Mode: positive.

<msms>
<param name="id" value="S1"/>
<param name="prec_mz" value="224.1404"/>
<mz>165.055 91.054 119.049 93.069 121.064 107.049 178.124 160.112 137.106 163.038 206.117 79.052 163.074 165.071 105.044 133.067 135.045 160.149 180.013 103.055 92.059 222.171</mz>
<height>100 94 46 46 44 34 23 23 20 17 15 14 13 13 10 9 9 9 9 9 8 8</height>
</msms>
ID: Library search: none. Candidate ion formulas, none certain: C11H18N3O2+ (score 0.25, explains 78%). tR 356 s.

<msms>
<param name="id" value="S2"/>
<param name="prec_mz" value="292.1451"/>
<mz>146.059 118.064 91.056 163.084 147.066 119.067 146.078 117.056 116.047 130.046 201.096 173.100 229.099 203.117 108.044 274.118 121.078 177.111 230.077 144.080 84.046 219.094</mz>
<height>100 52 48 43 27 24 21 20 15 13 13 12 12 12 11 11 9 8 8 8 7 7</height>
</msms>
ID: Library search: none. Formula: undetermined. Low-mass fragments fit 84.046 C4H6NO+. tR 354 s.

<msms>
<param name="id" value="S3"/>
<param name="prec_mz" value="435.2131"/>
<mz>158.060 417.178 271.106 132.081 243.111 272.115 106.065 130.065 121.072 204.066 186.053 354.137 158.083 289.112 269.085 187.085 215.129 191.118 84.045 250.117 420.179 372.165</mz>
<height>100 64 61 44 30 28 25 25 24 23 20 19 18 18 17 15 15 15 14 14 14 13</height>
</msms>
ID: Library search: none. Formula: undetermined. tR 401 s.

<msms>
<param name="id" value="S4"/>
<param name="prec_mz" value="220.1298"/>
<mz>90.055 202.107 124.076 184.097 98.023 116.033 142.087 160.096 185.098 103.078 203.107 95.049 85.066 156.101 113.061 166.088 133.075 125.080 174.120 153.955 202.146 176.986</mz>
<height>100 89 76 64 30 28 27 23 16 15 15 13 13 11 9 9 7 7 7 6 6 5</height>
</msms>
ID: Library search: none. Formula: undetermined. Low-mass fragments fit 116.033 C4H6NO3+, 90.055 C3H8NO2+. tR 338 s.

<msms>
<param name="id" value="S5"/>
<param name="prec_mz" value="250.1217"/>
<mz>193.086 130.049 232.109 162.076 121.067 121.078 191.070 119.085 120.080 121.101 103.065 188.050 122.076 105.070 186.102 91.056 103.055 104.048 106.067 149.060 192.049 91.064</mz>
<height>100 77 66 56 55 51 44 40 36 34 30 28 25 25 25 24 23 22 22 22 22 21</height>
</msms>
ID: Best ion formula, uncertain: C12H16N3O3+. A better scan would help confirm this. Confidence 0.66. tR 349 s.
Peak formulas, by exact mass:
232.109 C12H14N3O2+ loss of H2O
193.086 C11H13O3+ loss of CH3N3
191.070 C11H11O3+ loss of CH5N3
186.102 C11H12N3+ loss of CH2O2 + H2O
149.060 C9H9O2+
130.049 C5H8NO3+
121.101 C9H13+
121.067 C8H9O+
120.080 C8H10N+
119.085 C9H11+
106.067 C7H8N+
105.070 C8H9+
103.055 C8H7+
91.056 C7H7+
Structure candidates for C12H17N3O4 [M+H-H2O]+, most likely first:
Agaritine, NC(CCC(=O)NNc1ccc(CO)cc1)C(=O)O (21%)
other (79%)

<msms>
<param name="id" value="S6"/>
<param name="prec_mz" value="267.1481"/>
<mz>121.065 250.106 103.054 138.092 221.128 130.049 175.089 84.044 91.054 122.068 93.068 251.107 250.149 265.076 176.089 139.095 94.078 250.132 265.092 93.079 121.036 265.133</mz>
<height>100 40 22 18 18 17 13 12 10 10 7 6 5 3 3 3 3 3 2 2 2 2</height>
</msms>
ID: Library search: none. Candidate ion formulas, none certain: C12H19N4O3+ (score 0.19, explains 80%). tR 346 s.

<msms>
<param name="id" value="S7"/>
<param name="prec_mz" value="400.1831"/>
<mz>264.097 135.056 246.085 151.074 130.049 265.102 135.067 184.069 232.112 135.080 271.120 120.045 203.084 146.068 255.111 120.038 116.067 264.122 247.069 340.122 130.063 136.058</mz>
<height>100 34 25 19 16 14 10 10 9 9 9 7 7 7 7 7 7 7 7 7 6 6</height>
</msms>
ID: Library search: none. Formula: undetermined. tR 363 s.

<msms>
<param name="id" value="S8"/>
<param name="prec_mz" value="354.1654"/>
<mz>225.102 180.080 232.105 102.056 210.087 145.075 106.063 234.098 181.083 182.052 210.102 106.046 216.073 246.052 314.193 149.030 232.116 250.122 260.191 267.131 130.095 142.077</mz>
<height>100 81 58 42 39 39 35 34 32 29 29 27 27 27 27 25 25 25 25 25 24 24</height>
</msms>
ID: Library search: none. Formula: undetermined. Low-mass fragments fit 102.056 C4H8NO2+. tR 406 s.

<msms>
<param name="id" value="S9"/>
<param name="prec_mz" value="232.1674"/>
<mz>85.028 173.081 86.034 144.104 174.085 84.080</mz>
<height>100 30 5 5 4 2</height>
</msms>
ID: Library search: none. Candidate ion formulas, none certain: C10H22N3O3+ (score 0.42, explains 93%). tR 340 s.

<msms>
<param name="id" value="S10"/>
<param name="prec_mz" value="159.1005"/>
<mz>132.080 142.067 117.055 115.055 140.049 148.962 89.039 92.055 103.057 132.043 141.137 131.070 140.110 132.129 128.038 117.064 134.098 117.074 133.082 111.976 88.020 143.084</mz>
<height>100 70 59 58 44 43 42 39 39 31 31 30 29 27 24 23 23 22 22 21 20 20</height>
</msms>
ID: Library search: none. Formula: undetermined. Low-mass fragments fit 117.064 C4H9N2O2+. tR 370 s.

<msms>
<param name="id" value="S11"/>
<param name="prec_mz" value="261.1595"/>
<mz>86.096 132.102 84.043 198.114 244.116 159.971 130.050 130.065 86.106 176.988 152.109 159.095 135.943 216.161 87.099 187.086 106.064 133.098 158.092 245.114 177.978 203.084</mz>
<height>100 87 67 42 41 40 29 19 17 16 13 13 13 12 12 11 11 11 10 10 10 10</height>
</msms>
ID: C15H21N2O2+; most likely C15H20N2O2 as [M+H]+. No structure assigned. A better scan would help confirm this. Confidence 0.79. tR 380 s.
Peak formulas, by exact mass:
187.086 C11H11N2O+ loss of C4H10O
152.109 C9H14NO+
133.098 C5H13N2O2+
132.102 C6H14NO2+
130.065 C9H8N+
106.064 C7H8N+
86.096 C5H12N+
84.043 C4H6NO+

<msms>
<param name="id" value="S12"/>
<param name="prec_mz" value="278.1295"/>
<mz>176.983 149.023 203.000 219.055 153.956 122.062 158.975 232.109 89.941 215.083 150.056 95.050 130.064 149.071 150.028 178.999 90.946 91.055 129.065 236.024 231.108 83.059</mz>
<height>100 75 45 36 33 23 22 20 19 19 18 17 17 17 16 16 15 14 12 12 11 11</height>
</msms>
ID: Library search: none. Formula: undetermined. Precursor loses C3H9N to 219.055. Low-mass fragments fit 91.055 C7H7+. tR 379 s.

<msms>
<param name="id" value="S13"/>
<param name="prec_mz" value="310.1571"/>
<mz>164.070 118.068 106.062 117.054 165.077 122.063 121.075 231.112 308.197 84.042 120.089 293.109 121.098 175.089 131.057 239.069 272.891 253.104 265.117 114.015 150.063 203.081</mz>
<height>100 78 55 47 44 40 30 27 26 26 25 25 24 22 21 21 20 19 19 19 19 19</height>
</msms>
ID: Best ion formula, uncertain: C18H20N3O2+. Confidence 0.60. tR 344 s.
Peak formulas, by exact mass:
231.112 C13H15N2O2+ loss of C5H5N
203.081 C11H11N2O2+
164.070 C9H10NO2+
121.098 C4H13N2O2+
121.075 C7H9N2+

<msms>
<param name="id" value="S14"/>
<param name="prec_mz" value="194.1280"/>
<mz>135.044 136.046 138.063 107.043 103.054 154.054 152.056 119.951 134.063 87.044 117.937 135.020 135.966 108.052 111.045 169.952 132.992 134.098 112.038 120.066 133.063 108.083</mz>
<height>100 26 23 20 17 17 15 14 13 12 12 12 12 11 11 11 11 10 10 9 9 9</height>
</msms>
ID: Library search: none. Formula: undetermined. Precursor loses C4H8 to 138.063. tR 413 s.

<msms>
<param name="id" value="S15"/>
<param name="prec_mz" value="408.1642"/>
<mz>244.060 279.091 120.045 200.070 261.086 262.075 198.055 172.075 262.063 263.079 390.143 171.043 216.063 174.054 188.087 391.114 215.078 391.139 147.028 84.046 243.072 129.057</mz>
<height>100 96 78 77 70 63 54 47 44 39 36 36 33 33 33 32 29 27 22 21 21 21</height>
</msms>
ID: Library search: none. Candidate ion formulas, none certain: C20H27NO6P+ (score 0.08, explains 92%). Low-mass fragments fit 84.046 C4H6NO+. tR 343 s.

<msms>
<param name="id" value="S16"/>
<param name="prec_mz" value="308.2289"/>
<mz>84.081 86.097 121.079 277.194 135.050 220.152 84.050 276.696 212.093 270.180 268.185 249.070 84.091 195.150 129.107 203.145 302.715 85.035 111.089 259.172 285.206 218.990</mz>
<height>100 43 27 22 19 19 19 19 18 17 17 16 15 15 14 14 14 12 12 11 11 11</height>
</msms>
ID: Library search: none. Formula: undetermined. Low-mass fragments fit 86.097 C5H12N+, 84.081 C5H10N+. tR 366 s.

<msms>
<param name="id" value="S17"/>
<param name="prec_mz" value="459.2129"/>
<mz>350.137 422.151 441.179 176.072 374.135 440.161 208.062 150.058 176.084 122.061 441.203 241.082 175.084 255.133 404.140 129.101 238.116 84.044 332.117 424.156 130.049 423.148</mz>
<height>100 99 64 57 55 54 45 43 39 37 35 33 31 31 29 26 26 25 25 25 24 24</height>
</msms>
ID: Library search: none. Candidate ion formulas, none certain: C19H31N4O9+ (score 0.09, explains 77%). tR 375 s.

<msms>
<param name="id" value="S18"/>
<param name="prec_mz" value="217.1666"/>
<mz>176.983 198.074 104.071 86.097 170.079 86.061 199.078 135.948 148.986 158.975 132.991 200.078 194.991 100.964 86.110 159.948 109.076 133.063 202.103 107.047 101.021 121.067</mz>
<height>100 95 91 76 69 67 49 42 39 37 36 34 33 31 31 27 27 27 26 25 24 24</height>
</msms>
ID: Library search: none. Formula: undetermined. Low-mass fragments fit 104.071 C4H10NO2+, 86.097 C5H12N+, 86.061 C4H8NO+. tR 357 s.

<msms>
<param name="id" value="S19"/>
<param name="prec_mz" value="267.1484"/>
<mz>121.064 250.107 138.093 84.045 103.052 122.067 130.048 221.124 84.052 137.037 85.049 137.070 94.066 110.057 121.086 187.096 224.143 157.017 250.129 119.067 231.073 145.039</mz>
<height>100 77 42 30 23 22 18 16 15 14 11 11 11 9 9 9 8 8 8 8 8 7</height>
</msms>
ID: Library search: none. Formula: undetermined. Low-mass fragments fit 94.066 C6H8N+. tR 386 s.

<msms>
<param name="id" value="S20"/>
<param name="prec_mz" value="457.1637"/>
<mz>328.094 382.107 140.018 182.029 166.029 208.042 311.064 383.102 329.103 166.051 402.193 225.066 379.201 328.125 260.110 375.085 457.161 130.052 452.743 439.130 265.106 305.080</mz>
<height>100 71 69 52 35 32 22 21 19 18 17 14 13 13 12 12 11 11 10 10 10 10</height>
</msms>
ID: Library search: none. Candidate ion formulas, none certain: C23H25N2O8+ (score 0.12, explains 89%). tR 361 s.

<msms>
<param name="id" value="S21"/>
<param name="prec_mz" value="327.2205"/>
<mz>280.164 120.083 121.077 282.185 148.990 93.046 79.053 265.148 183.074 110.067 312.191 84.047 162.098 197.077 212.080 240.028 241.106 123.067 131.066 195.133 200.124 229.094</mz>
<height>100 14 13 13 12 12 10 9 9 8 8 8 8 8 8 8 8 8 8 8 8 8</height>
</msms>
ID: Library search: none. Formula: undetermined. tR 414 s.

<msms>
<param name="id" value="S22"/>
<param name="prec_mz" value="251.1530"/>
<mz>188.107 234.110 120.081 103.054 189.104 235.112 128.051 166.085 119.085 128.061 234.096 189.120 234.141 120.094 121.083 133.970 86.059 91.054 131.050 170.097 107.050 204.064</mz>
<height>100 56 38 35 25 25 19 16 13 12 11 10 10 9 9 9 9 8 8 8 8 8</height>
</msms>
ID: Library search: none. Candidate ion formulas, none certain: C12H19N4O2+ (score 0.19, explains 79%). Low-mass fragments fit 86.059 C4H8NO+. tR 397 s.
